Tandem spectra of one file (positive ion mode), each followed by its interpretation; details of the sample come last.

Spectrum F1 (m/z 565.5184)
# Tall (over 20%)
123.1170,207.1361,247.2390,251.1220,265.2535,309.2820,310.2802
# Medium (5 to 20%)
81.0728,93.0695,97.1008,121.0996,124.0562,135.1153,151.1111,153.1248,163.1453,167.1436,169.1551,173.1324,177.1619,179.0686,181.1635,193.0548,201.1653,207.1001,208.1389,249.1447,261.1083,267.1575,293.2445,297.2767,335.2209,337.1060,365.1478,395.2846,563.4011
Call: Best ion formula, uncertain: C36H69O4+. This scan alone may not settle the call. Much of the strong signal is not assigned to this ion. Retention 542 s.

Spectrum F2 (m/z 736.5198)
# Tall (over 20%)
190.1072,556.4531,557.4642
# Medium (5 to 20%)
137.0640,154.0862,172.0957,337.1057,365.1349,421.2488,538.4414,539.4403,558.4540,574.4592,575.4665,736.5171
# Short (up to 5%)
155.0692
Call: Likely formula C38H73NO12 ([M+H]+, ion C38H74NO12+). Retention 517 s.
Peak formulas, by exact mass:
  154.0862 C8H12NO2+
  155.0692 C8H11O3+
  172.0957 C8H14NO3+
  190.1072 C8H16NO4+
  556.4531 C32H62NO6+ loss of C6H12O6
  574.4592 C36H62O5+•
  575.4665 C36H63O5+ loss of C2H11NO7
  736.5171 precursor
Candidates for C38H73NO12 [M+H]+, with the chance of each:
  0.13 CCCCCCCCCCCCCCCCCCCCCCC(O)C(=O)NC(COC1OC(CO)C(O)C(O)C1O)C(O)C(O)CCCC(=O)O (in silico)
  0.87 something else

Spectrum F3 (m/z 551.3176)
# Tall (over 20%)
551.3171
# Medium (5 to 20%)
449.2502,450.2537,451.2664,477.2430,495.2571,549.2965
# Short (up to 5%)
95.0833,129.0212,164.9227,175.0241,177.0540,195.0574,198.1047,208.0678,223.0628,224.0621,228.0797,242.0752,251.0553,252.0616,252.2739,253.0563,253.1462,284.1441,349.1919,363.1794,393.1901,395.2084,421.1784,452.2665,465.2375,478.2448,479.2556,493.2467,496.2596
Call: Likely formula C28H48O9 ([M+Na]+, ion C28H48NaO9+). Another ion of the same compound would help confirm this. Retention 523 s.
Peak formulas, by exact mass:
  175.0241 C6H7O6+
  177.0540 C10H9O3+
  251.0553 C12H11O6+
  477.2430 C24H38NaO8+ loss of C4H10O
  495.2571 C24H40NaO9+ loss of C4H8
  551.3171 precursor

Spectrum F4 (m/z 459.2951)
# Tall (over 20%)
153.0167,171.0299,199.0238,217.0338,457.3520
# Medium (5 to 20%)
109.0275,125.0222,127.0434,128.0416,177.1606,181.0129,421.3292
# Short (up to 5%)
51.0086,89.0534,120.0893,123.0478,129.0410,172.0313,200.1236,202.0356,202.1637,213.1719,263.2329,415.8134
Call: Ion formula C24H43O8+; adduct and structure open. This scan alone may not settle the call. Retention 513 s.
Peak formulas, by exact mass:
  109.0275 C6H5O2+
  125.0222 C6H5O3+
  181.0129 C8H5O5+
  199.0238 C8H7O6+
  217.0338 C8H9O7+
Candidates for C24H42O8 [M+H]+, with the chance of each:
  0.06 tetratert-butyl butane-1,2,3,4-tetracarboxylate, CC(C)(C)OC(=O)CC(C(=O)OC(C)(C)C)C(CC(=O)OC(C)(C)C)C(=O)OC(C)(C)C
  0.05 tetratert-butyl butane-1,1,4,4-tetracarboxylate, CC(C)(C)OC(=O)C(CCC(C(=O)OC(C)(C)C)C(=O)OC(C)(C)C)C(=O)OC(C)(C)C
  0.89 something else

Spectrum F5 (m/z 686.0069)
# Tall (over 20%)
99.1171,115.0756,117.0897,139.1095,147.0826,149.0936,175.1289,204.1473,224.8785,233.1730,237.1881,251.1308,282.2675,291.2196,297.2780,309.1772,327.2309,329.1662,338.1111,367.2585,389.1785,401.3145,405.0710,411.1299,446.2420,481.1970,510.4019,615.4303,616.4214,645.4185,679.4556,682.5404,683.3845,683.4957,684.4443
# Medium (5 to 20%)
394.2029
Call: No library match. No formula scored well. By mass alone: 115.0756 C6H11O2+, 99.1171 C7H15+. Retention 542 s.

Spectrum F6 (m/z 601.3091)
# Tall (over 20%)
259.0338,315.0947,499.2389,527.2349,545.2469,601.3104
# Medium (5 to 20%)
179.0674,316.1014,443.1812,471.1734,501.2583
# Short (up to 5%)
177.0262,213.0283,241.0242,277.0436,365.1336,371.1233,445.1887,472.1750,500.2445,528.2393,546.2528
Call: Likely formula C28H51O10P ([M+Na]+, ion C28H51NaO10P+). Retention 510 s.
Peak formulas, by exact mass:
  179.0674 C8H12NaO3+
  213.0283 C7H11NaO4P+
  259.0338 C8H13NaO6P+
  277.0436 C8H15NaO7P+
  315.0947 C12H21NaO6P+
  371.1233 C15H25NaO7P+
  443.1812 C19H33NaO8P+ loss of C9H18O2
  471.1734 C20H33NaO9P+ loss of C8H18O
  527.2349 C24H41NaO9P+ loss of C4H10O
  545.2469 C24H43NaO10P+ loss of C4H8
  601.3104 precursor

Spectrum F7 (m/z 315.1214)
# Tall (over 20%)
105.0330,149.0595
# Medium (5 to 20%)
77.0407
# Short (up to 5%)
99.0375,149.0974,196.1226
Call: Likely Diethylene glycol dibenzoate, O=C(OCCOCCOC(=O)c1ccccc1)c1ccccc1 or a close isomer (C18H18O5, [M+H]+). Retention 516 s.
Peak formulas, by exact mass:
  105.0330 C7H5O+
  149.0595 C9H9O2+ loss of C9H10O3
Candidates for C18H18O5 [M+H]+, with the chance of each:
  0.48 Diethylene glycol dibenzoate, O=C(OCCOCCOC(=O)c1ccccc1)c1ccccc1
  0.52 something else

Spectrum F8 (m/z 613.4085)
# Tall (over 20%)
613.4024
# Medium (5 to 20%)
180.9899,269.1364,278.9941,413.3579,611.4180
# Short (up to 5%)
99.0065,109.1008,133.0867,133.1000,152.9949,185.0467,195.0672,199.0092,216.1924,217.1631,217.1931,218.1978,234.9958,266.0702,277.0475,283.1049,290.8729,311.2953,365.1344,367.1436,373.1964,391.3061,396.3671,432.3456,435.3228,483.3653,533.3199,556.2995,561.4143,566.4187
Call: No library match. No formula scored well. By mass alone: 133.1000 C10H13+, 109.1008 C8H13+, 99.0065 C4H3O3+. Retention 517 s.

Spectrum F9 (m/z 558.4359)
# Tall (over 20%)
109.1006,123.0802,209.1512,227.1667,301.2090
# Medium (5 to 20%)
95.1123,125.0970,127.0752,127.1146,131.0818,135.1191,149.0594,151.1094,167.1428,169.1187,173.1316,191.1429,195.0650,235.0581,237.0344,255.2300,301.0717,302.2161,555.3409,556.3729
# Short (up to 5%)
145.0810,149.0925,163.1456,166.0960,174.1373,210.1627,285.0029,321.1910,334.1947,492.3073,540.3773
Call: Best ion formula, uncertain: C31H60NO7+. This scan alone may not settle the call. Much of the strong signal is not assigned to this ion. Retention 534 s.

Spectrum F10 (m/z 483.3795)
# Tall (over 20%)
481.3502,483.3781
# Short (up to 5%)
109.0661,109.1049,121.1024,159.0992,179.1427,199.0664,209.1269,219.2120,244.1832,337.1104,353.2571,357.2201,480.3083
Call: Best ion formula, uncertain: C30H52NaO3+. This scan alone may not settle the call. Retention 537 s.

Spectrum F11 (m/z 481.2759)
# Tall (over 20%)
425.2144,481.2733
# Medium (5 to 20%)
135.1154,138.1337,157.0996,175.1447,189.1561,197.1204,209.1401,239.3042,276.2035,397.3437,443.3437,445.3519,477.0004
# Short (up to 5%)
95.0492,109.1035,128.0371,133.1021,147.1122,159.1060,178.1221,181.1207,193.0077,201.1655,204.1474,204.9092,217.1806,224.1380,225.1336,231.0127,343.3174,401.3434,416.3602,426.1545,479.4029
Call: Best ion formula, uncertain: C24H42NaO8+. Another ion of the same compound would help confirm this. Retention 514 s.

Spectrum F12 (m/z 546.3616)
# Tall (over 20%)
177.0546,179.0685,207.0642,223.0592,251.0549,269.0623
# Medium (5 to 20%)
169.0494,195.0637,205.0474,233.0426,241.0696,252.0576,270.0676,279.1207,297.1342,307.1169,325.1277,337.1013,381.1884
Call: Likely formula C28H48O9 ([M+NH4]+, ion C28H52NO9+). Retention 524 s.
Peak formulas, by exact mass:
  169.0494 C8H9O4+
  177.0546 C10H9O3+
  195.0637 C10H11O4+
  207.0642 C11H11O4+
  223.0592 C11H11O5+
  233.0426 C12H9O5+
  241.0696 C11H13O6+
  251.0549 C12H11O6+
  279.1207 C15H19O5+

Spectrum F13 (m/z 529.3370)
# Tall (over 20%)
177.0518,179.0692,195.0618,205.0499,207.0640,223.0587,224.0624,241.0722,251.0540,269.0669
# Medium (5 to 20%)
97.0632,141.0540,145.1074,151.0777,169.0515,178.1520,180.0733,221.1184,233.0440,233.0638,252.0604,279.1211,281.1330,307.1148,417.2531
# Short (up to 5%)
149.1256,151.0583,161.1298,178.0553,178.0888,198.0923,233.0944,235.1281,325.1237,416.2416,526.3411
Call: Best ion formula, uncertain: C28H49O9+. Another ion of the same compound would help confirm this. Retention 524 s.
Peak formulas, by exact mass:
  141.0540 C7H9O3+
  179.0692 C10H11O3+
  205.0499 C11H9O4+
  207.0640 C11H11O4+
  223.0587 C11H11O5+
  233.0440 C12H9O5+
  233.0638 C9H13O7+
  233.0944 C17H13O+
  251.0540 C12H11O6+
  279.1211 C15H19O5+
  281.1330 C22H17+

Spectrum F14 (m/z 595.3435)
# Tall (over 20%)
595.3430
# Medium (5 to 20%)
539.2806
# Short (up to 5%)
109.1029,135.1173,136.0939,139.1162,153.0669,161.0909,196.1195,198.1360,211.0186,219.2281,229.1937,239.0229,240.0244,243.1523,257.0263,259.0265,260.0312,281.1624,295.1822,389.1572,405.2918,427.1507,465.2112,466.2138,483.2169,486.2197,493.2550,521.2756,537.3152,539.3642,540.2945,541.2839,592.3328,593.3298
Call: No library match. No formula scored well. Neutral losses: C4H8 to 539.2806. By mass alone: 161.0909 C6H13N2O3+. Retention 550 s.

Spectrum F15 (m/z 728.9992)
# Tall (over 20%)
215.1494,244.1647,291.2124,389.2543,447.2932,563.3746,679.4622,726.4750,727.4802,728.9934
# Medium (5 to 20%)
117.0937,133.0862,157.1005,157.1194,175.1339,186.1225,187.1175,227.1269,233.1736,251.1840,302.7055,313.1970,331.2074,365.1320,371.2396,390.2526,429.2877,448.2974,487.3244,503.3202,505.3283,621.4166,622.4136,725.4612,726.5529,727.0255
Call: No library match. No formula scored well. By mass alone: 157.1005 C12H13+, 133.0862 C6H13O3+. Retention 552 s.

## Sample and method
Organism: Homo sapiens
Acquired on: maXis
Study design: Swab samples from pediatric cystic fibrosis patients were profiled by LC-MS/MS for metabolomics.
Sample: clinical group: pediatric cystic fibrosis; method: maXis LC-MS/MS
Dataset: Pediatric CF samples
MassIVE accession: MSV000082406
